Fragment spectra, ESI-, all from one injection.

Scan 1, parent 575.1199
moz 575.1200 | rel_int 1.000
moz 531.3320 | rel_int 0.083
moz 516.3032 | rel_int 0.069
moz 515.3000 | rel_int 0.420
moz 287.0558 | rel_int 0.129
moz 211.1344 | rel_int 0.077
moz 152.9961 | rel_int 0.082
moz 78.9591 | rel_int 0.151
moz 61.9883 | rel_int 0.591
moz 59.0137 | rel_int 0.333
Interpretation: Fragments with one fitting formula: 59.0137 C2H3O2-. Energy setting: 27.5.

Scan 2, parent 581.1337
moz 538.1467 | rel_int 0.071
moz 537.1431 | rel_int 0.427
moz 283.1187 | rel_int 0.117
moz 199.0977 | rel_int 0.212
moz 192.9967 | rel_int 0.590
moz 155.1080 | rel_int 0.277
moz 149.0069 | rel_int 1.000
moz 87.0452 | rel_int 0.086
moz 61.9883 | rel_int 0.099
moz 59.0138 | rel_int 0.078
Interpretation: Fragments with one fitting formula: 155.1080 C9H15O2-, 87.0452 C4H7O2-, 59.0138 C2H3O2-. Energy setting: 27.5.

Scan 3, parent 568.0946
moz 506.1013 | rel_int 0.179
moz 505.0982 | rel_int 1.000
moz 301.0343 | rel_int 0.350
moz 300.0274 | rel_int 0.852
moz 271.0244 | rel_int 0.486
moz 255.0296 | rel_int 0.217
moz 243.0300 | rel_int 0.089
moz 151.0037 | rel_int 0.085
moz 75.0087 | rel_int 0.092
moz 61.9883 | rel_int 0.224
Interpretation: Candidate ion formulas, none certain: C15H28N3O16P2-, score 0.56. Fragments with one fitting formula: 75.0087 C2H3O3-. Energy setting: 27.5.

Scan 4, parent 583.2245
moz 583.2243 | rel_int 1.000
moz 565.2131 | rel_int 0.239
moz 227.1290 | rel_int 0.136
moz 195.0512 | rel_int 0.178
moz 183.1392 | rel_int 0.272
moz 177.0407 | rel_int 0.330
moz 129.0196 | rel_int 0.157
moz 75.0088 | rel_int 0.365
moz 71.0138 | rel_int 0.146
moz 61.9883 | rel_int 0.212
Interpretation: Fragments with one fitting formula: 129.0196 C5H5O4-, 75.0088 C2H3O3-, 71.0138 C3H3O2-. Energy setting: 27.5.

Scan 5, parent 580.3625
moz 507.3281 | rel_int 0.137
moz 506.3249 | rel_int 0.719 | label C25H49NO7P-
moz 282.2517 | rel_int 0.107
moz 281.2484 | rel_int 1.000 | label C18H33O2-
moz 224.0694 | rel_int 0.077 | label C7H15NO5P-
moz 168.0434 | rel_int 0.032
moz 152.9964 | rel_int 0.051 | label C3H6O5P-
moz 78.9591 | rel_int 0.255 | label O3P-
moz 61.9883 | rel_int 0.075
moz 59.0138 | rel_int 0.212 | label C2H3O2-
Interpretation: Tentatively the lipid LPC 18:1 (C26H52NO7P, [M+CH3COO]-). (p = 0.58). Energy setting: 27.5.

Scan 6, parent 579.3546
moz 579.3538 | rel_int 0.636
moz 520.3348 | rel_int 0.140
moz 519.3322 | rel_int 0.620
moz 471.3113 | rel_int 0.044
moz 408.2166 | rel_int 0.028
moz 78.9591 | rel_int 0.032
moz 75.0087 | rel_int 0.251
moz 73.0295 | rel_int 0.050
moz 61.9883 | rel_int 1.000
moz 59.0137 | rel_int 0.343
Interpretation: Fragments with one fitting formula: 75.0087 C2H3O3-, 59.0137 C2H3O2-. Energy setting: 27.5.

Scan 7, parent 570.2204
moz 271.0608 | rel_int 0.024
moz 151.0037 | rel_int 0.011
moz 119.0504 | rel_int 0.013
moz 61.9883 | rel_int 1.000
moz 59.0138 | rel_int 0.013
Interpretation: Candidate ion formulas, none certain: C26H36NO13-, score 0.39. Energy setting: 27.5.

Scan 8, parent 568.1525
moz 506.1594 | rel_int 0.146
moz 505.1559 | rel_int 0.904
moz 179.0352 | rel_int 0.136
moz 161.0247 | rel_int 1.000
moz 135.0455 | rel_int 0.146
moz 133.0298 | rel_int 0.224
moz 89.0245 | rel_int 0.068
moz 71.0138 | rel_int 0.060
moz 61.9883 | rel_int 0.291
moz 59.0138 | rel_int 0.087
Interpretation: Candidate ion formulas, none certain: C32H27NO7P-, score 0.27. Fragments with one fitting formula: 89.0245 C3H5O3-, 71.0138 C3H3O2-, 59.0138 C2H3O2-. Energy setting: 27.5.

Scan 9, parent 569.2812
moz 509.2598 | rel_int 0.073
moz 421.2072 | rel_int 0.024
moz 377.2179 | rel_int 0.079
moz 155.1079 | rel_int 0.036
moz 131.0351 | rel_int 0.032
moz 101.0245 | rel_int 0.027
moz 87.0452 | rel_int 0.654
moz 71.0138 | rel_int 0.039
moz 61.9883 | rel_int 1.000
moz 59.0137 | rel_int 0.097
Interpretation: Ion formula probably C25H45O14-. Some main peaks are unassigned, so the spectrum may be mixed. Energy setting: 27.5.

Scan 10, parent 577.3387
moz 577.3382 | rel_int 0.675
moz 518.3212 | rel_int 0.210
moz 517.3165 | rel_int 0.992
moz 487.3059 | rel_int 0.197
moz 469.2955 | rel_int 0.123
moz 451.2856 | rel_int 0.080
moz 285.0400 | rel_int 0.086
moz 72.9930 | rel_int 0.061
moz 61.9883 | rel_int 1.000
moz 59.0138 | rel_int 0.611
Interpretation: Fragments with one fitting formula: 72.9930 C2HO3-, 59.0138 C2H3O2-. Energy setting: 27.5.

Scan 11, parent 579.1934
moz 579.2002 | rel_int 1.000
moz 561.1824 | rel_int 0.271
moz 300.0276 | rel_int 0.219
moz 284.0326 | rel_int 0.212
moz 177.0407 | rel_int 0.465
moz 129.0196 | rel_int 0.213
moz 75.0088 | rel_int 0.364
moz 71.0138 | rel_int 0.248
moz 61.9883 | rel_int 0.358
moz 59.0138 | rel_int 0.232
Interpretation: Fragments with one fitting formula: 129.0196 C5H5O4-, 75.0088 C2H3O3-, 71.0138 C3H3O2-, 59.0138 C2H3O2-. Energy setting: 27.5.

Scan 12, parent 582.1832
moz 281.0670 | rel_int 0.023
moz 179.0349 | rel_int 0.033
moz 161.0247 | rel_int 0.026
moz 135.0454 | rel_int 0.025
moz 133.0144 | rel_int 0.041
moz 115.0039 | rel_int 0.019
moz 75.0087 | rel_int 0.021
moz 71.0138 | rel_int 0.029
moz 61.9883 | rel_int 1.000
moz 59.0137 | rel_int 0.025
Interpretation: Candidate ion formulas, none certain: C26H32NO14-, score 0.66. Energy setting: 27.5.

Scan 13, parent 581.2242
moz 389.1606 | rel_int 0.968 | label C21H25O7-
moz 341.1394 | rel_int 0.249 | label C20H21O5-
moz 329.1392 | rel_int 0.457 | label C19H21O5-
moz 208.0740 | rel_int 0.139 | label C11H12O4-•
moz 205.0869 | rel_int 0.168 | label C12H13O3-
moz 190.0637 | rel_int 0.187 | label C11H10O3-•
moz 177.0407 | rel_int 0.151 | label C6H9O6-
moz 175.0402 | rel_int 0.159 | label C10H7O3-
moz 75.0087 | rel_int 0.156 | label C2H3O3-
moz 59.0138 | rel_int 1.000 | label C2H3O2-
Interpretation: Ion C28H37O13-, likely [M-H]- of C28H38O13; structure open. (p = 0.90). Energy setting: 27.5.

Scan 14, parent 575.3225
moz 575.3206 | rel_int 0.247 | label C32H47O9- precursor
moz 516.3039 | rel_int 0.227
moz 515.3005 | rel_int 1.000 | label C30H43O7-
moz 513.2869 | rel_int 0.039
moz 471.3124 | rel_int 0.061 | label C29H43O5-
moz 87.0088 | rel_int 0.100 | label C3H3O3-
moz 75.0086 | rel_int 0.034
moz 72.9931 | rel_int 0.036
moz 61.9883 | rel_int 0.551
moz 59.0137 | rel_int 0.268 | label C2H3O2-
Interpretation: Ion formula probably C32H47O9-. (p = 0.51). Energy setting: 27.5.

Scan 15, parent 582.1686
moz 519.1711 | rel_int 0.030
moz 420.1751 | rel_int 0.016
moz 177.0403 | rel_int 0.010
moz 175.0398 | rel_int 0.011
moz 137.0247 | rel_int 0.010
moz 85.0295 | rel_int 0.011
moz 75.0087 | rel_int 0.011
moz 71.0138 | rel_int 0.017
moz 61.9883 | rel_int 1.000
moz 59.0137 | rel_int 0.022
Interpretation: Candidate ion formulas, none certain: C33H29NO7P-, score 0.24. Energy setting: 27.5.

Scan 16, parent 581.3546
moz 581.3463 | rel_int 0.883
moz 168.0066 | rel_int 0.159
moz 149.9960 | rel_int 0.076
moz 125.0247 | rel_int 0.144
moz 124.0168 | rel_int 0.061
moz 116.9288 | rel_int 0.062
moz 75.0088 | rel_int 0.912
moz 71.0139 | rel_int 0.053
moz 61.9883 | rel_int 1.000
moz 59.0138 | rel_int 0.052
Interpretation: Candidate ion formulas, none certain: C29H49N4O8-, score 0.56. Under C29H49N4O8-: fragment formulas: 125.0247 C6H5O3-, 75.0088 C2H3O3-, 71.0139 C3H3O2-, 59.0138 C2H3O2-. Energy setting: 27.5.

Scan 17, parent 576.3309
moz 503.2971 | rel_int 0.076
moz 502.2936 | rel_int 0.418 | label C25H45NO7P-
moz 278.2204 | rel_int 0.115
moz 277.2170 | rel_int 1.000 | label C18H29O2-
moz 242.0800 | rel_int 0.029
moz 168.0430 | rel_int 0.019
moz 152.9962 | rel_int 0.016
moz 78.9591 | rel_int 0.067 | label O3P-
moz 61.9883 | rel_int 0.019
moz 59.0138 | rel_int 0.209 | label C2H3O2-
Interpretation: Ion C28H51NO9P-, likely [M+CH3COO]- of C26H48NO7P; structure open. (p = 0.85). Energy setting: 27.5.

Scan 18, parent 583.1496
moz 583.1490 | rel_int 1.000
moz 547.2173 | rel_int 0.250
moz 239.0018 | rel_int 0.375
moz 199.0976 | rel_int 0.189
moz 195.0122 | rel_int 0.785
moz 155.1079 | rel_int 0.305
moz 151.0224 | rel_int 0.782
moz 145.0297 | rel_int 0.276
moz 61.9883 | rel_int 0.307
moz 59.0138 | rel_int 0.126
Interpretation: Fragments with one fitting formula: 155.1079 C9H15O2-, 59.0138 C2H3O2-. Energy setting: 27.5.

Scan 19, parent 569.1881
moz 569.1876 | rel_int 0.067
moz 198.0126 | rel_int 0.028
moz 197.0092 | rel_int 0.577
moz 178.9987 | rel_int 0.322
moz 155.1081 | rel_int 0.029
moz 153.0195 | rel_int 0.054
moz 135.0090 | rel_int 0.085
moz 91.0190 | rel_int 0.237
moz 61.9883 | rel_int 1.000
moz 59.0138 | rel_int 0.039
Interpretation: Candidate ion formulas, none certain: C27H29N4O10-, score 0.20. Energy setting: 27.5.

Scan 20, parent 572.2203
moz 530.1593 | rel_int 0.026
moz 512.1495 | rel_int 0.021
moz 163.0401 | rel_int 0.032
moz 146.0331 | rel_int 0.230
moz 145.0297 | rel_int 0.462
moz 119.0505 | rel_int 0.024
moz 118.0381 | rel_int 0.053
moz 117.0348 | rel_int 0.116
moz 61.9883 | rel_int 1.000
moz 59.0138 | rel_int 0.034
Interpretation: Unassigned. Energy setting: 27.5.

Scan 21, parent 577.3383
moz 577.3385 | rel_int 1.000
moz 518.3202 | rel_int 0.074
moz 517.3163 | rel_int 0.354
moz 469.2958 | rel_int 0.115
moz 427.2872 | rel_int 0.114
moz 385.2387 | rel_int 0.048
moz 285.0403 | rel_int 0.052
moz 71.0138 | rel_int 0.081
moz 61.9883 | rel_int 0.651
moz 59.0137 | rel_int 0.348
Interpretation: Fragments with one fitting formula: 71.0138 C3H3O2-, 59.0137 C2H3O2-. Energy setting: 27.5.

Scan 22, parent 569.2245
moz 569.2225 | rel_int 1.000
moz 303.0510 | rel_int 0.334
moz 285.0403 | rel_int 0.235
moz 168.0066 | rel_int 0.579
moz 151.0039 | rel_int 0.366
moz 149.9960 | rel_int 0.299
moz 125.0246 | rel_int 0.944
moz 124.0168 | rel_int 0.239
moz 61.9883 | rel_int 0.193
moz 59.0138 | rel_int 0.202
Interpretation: Candidate ion formulas, none certain: C27H37O13-, score 0.68. Under C27H37O13-: peaks explained: 303.0510 C15H11O7-, 285.0403 C15H9O6-, 125.0246 C6H5O3-, 59.0138 C2H3O2-. Energy setting: 27.5.

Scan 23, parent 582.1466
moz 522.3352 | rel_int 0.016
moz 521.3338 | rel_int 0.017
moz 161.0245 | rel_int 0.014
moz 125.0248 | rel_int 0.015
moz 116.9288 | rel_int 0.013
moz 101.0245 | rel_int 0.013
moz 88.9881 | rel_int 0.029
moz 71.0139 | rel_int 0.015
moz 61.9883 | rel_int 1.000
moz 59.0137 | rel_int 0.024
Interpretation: Candidate ion formulas, none certain: C25H28NO15-, score 0.86; C26H32NO10S2-, score 0.09. Energy setting: 27.5.

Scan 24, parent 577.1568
moz 577.1553 | rel_int 0.149 | label C27H29O14- precursor
moz 445.1138 | rel_int 0.601 | label C22H21O10-
moz 307.0822 | rel_int 0.496 | label C15H15O7-
moz 163.0401 | rel_int 0.153 | label C9H7O3-
moz 145.0297 | rel_int 1.000 | label C9H5O2-
moz 137.0246 | rel_int 0.776 | label C7H5O3-
moz 119.0505 | rel_int 0.144 | label C8H7O-
moz 117.0347 | rel_int 0.165 | label C8H5O-
moz 93.0347 | rel_int 0.700 | label C6H5O-
moz 59.0138 | rel_int 0.097 | label C2H3O2-
Interpretation: Ion C27H29O14-, likely [M-H]- of C27H30O14; structure open. (p = 0.73). Energy setting: 27.5.

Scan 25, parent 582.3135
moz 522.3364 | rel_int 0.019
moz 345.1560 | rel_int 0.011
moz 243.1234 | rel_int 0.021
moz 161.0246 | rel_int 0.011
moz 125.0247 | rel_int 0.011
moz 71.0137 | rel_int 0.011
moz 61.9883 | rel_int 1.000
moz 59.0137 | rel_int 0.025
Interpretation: Candidate ion formulas, none certain: C26H48NO13-, score 0.74. Energy setting: 27.5.

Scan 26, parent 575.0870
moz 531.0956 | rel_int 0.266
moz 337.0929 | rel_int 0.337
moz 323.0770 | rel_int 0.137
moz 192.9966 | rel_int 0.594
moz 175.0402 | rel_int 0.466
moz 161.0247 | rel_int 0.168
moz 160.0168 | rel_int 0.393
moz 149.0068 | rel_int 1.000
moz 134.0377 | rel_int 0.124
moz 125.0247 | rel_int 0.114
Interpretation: Fragments with one fitting formula: 125.0247 C6H5O3-. Energy setting: 27.5.

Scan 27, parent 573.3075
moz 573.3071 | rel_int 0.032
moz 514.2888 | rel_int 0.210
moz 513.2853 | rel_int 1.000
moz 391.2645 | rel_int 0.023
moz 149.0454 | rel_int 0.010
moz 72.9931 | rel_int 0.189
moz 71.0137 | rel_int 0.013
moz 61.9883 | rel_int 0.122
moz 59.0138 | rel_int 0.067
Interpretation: Fragments with one fitting formula: 72.9931 C2HO3-, 59.0138 C2H3O2-. Energy setting: 27.5.

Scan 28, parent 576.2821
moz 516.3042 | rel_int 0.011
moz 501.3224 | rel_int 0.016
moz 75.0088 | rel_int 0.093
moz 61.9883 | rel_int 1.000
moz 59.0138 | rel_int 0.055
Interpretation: Candidate ion formulas, none certain: C30H42NO10-, score 0.20. Fragments with one fitting formula: 75.0088 C2H3O3-, 59.0138 C2H3O2-. Energy setting: 27.5.

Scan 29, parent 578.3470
moz 505.3122 | rel_int 0.070
moz 504.3093 | rel_int 0.359 | label C25H47NO7P-
moz 280.2364 | rel_int 0.111
moz 279.2329 | rel_int 1.000 | label C18H31O2-
moz 242.0803 | rel_int 0.028
moz 94.9811 | rel_int 0.015
moz 80.9652 | rel_int 0.062
moz 78.9591 | rel_int 0.060 | label O3P-
moz 61.9883 | rel_int 0.031
moz 59.0138 | rel_int 0.176 | label C2H3O2-
Interpretation: Tentatively the lipid LPC 18:2 (C26H50NO7P, [M+CH3COO]-). (p = 0.50). Energy setting: 27.5.

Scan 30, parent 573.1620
moz 290.0750 | rel_int 0.115
moz 289.0717 | rel_int 1.000 | label C15H13O6-
moz 245.0817 | rel_int 0.161 | label C14H13O4-
moz 203.0713 | rel_int 0.126 | label C12H11O3-
moz 179.0352 | rel_int 0.070 | label C9H7O4-
moz 151.0401 | rel_int 0.100 | label C8H7O3-
moz 137.0245 | rel_int 0.105 | label C7H5O3-
moz 125.0246 | rel_int 0.191 | label C6H5O3-
moz 123.0454 | rel_int 0.200 | label C7H7O2-
moz 109.0297 | rel_int 0.248 | label C6H5O2-
Interpretation: Ion formula probably C28H29O13-. (p = 0.57). Energy setting: 27.5.

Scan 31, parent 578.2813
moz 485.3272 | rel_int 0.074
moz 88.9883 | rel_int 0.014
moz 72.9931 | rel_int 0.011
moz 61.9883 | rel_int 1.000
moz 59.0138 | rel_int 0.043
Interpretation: Candidate ion formulas, none certain: C30H46NO6P2-, score 0.10. Energy setting: 27.5.

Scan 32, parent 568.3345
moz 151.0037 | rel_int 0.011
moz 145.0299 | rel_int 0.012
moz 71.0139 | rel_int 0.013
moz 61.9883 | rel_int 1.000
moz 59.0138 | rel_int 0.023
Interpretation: Candidate ion formulas, none certain: C26H50NO12-, score 0.24. Energy setting: 27.5.

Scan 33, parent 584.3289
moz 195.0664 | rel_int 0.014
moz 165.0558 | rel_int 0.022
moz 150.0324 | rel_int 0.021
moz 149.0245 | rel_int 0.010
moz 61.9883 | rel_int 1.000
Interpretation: Candidate ion formulas, none certain: C26H50NO13-, score 0.49. Energy setting: 27.5.

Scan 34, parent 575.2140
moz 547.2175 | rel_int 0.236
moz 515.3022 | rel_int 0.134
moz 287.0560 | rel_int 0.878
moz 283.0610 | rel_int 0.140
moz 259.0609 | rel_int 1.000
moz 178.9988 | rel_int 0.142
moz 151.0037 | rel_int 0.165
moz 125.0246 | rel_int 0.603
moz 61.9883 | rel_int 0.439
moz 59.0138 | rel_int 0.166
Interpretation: Candidate ion formulas, none certain: C30H31N4O8-, score 0.09. Fragments with one fitting formula: 125.0246 C6H5O3-, 59.0138 C2H3O2-. Energy setting: 27.5.
